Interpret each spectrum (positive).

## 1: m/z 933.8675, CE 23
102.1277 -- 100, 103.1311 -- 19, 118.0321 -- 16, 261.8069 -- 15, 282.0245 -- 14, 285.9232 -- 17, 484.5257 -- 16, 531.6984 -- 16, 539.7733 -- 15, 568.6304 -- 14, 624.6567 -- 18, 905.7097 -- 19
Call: Ion formula probably C59H114NO6+. The selected precursor is its M+1 isotope peak. Elutes at 796 s.

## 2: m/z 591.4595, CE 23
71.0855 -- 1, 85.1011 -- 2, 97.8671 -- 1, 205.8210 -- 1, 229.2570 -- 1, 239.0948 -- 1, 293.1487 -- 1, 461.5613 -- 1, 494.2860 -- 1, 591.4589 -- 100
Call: Ion formula probably C34H64NaO6+. This scan alone may not settle the call. Elutes at 789 s.

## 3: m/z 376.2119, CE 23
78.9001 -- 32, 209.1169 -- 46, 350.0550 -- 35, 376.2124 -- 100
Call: Ion formula probably C21H30NO5+. This scan alone may not settle the call. Elutes at 794 s.

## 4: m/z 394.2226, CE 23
61.9014 -- 58, 84.0880 -- 55, 202.0656 -- 100 C15H8N+, 209.1171 -- 90 C12H17O3+, 338.1103 -- 54
Call: Ion formula probably C21H32NO6+. Another ion of the same compound would help confirm this. Confidence 0.72. Elutes at 795 s.

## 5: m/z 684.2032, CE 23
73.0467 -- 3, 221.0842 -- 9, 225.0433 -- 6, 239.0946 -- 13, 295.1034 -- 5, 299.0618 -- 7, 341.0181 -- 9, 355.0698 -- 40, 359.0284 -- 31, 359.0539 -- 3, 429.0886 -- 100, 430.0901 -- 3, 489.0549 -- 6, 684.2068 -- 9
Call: Reads as siloxane background ion. Confidence 0.95. Elutes at 787 s.

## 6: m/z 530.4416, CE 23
66.9169 -- 28, 74.1082 -- 33, 266.1746 -- 53 C15H24NO3+, 303.2910 -- 30, 369.2997 -- 100 C22H41O4+, 505.1929 -- 25
Call: Ion formula probably C30H60NO6+. Confidence 0.59. Elutes at 793 s.

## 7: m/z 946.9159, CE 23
102.1278 -- 100 C6H16N+, 117.9996 -- 23, 313.8723 -- 21, 425.5098 -- 21, 456.8724 -- 20
Call: Ion formula probably C61H120NO5+. Another ion of the same compound would help confirm this. Confidence 0.70. Elutes at 790 s.

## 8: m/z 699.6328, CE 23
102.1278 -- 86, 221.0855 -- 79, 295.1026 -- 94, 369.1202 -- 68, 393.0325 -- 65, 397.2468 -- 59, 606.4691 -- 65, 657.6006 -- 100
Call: Composition C42H84NO6+; not identified further. The selected precursor is its M+1 isotope peak. Elutes at 797 s.

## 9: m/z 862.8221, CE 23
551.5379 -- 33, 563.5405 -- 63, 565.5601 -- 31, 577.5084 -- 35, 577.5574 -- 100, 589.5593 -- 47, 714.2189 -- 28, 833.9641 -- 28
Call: Composition C55H108NO5+; not identified further. Elutes at 785 s.

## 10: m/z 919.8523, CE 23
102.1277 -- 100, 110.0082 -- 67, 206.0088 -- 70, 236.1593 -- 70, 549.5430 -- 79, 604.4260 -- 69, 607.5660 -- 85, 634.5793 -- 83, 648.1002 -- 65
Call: Ion formula probably C58H112NO6+. The selected precursor is its M+1 isotope peak. Elutes at 784 s.

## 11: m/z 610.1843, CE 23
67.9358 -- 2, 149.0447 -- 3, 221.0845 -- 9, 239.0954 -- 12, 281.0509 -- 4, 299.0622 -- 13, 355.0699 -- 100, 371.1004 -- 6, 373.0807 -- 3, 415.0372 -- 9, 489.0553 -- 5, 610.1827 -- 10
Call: Reads as siloxane background ion. Confidence 0.95. Elutes at 791 s.

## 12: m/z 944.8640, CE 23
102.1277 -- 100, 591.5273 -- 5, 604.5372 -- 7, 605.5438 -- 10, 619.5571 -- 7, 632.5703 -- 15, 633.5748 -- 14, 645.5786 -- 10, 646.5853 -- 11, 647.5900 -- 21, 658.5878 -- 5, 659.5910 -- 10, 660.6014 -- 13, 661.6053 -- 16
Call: Ion formula probably C60H114NO6+. Confidence 0.89. Elutes at 784 s.

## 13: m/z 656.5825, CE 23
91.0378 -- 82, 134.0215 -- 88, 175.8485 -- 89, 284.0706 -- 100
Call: Ion formula probably C39H78NO6+. This scan alone may not settle the call. Elutes at 793 s.

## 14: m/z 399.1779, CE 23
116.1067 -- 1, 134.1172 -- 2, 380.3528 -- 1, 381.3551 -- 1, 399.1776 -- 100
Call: Ion formula probably C21H28NaO6+. Another ion of the same compound would help confirm this. Elutes at 784 s.

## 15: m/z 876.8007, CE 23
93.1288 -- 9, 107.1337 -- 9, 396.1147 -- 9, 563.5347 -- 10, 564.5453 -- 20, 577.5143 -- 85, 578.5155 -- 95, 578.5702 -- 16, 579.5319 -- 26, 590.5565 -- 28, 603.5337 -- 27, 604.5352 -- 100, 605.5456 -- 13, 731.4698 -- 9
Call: Composition C55H106NO6+; not identified further. This scan alone may not settle the call. The spectrum may be mixed. Elutes at 786 s.

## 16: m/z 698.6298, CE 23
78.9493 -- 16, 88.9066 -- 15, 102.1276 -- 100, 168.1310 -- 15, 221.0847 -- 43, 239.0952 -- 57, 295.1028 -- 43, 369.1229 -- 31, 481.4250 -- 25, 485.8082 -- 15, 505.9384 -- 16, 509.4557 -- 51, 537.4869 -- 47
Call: Composition C42H84NO6+; not identified further. This scan alone may not settle the call. Elutes at 785 s.

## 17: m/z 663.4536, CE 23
93.9170 -- 3, 123.9604 -- 2, 198.0209 -- 2, 380.3534 -- 12, 381.3560 -- 10, 495.2661 -- 17 C30H40O4P+, 551.3280 -- 76 C34H48O4P+, 551.3821 -- 3, 552.3326 -- 5, 607.3903 -- 100 C38H56O4P+ (loss of C4H8), 608.3924 -- 7, 659.0256 -- 3, 663.4516 -- 32 precursor
Call: Likely Tris(2,4-di-tert-butylphenyl)phosphate, CC(C)(C)c1ccc(OP(=O)(Oc2ccc(C(C)(C)C)cc2C(C)(C)C)Oc2ccc(C(C)(C)C)cc2C(C)(C)C)c(C(C)(C)C)c1 (C42H63O4P, [M+H]+). Confidence 0.78. Elutes at 792 s.
Possible structures for C42H63O4P [M+H]+ (probability): Tris(2,4-di-tert-butylphenyl)phosphate, CC(C)(C)c1ccc(OP(=O)(Oc2ccc(C(C)(C)C)cc2C(C)(C)C)Oc2ccc(C(C)(C)C)cc2C(C)(C)C)c(C(C)(C)C)c1, p=0.78; not listed, p=0.22

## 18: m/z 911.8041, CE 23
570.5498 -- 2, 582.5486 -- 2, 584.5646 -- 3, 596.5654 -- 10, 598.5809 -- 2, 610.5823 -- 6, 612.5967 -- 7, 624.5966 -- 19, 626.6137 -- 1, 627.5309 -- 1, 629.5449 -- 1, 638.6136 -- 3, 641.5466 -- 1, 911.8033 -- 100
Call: Ion formula probably C57H108NaO6+. Elutes at 784 s.

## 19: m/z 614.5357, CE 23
96.9998 -- 14, 135.9610 -- 15, 154.9332 -- 16, 332.1009 -- 17, 357.0672 -- 22, 359.0657 -- 17, 369.3033 -- 23, 392.4432 -- 14, 397.3314 -- 56 C24H45O4+, 425.3625 -- 100 C26H49O4+, 443.3690 -- 15, 453.3942 -- 97 C28H53O4+
Call: Ion formula probably C36H72NO6+. Elutes at 790 s.

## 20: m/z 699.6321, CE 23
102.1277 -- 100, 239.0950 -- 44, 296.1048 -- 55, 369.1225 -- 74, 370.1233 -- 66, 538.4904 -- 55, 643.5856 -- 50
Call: Ion formula probably C42H84NO6+. The selected precursor is its M+1 isotope peak. Elutes at 786 s.

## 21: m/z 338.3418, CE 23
57.0698 -- 2 C4H9+, 81.0698 -- 2 C6H9+, 83.0854 -- 3 C6H11+, 95.0852 -- 1 C7H11+, 97.1011 -- 3 C7H13+, 111.1169 -- 2 C8H15+, 128.1069 -- 2 C7H14NO+, 170.1540 -- 2 C10H20NO+, 202.0657 -- 2, 226.2175 -- 1, 260.7325 -- 1, 303.3047 -- 7 C22H39+ (loss of H2O + NH3), 321.3151 -- 11 C22H41O+ (loss of NH3), 338.3418 -- 100 precursor
Call: A weak lead: FA 22:1 amide, C22H43NO, [M+H]+. Confidence 0.67. Elutes at 797 s.

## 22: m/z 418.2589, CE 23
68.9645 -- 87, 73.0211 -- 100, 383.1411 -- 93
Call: Ion formula probably C24H36NO5+. This scan alone may not settle the call. Some main peaks are unassigned, so the spectrum may be mixed. Elutes at 786 s.

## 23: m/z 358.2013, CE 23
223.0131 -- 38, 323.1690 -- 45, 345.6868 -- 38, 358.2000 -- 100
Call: Ion formula probably C21H28NO4+. Elutes at 786 s.

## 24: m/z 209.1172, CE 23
135.0803 -- 77 C9H11O+ (loss of C3H6O2), 149.0233 -- 3, 209.1172 -- 100 precursor
Call: Ion C12H17O3+, likely [M+H]+ of C12H16O3; structure open. Confidence 0.72. Elutes at 788 s.

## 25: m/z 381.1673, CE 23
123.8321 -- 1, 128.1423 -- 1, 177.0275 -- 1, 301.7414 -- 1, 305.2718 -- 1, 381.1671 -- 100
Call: Ion formula probably C21H26NaO5+. Another ion of the same compound would help confirm this. Elutes at 783 s.

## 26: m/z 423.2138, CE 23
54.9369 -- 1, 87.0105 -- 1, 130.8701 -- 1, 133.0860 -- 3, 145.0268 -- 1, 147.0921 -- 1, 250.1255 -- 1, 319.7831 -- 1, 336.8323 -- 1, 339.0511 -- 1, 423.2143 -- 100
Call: Ion formula probably C24H32NaO5+. Another ion of the same compound would help confirm this. Elutes at 787 s.

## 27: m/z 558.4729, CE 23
62.0459 -- 13, 89.0596 -- 18, 133.0862 -- 21, 256.1159 -- 16, 369.3005 -- 39 C22H41O4+, 397.3316 -- 100 C24H45O4+, 439.7813 -- 15, 541.3963 -- 24
Call: Ion formula probably C32H64NO6+. Elutes at 789 s.

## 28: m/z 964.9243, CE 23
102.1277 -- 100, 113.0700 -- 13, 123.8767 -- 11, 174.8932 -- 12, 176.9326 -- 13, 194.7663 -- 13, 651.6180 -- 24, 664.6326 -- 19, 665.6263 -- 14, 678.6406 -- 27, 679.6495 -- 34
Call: Ion formula probably C61H122NO6+. This scan alone may not settle the call. Elutes at 793 s.

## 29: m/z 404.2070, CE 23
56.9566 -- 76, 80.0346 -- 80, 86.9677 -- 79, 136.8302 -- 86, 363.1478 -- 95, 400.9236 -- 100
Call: Ion formula probably C22H30NO6+. Another ion of the same compound would help confirm this. Some main peaks are unassigned, so the spectrum may be mixed. Elutes at 791 s.

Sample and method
Source: Homo sapiens
MS platform: Thermo Orbitrap Exploris 240
Run details: time: 72 hours post infection; strain: HFF-hTERT fibroblasts; treatment: HCMV infection (TB40/E-GFP); material: cultured fibroblast cells; chromatography: Reversed phase; Phenomenex Kinetex C18 (100 x 2.1mm,2.6um)
Study: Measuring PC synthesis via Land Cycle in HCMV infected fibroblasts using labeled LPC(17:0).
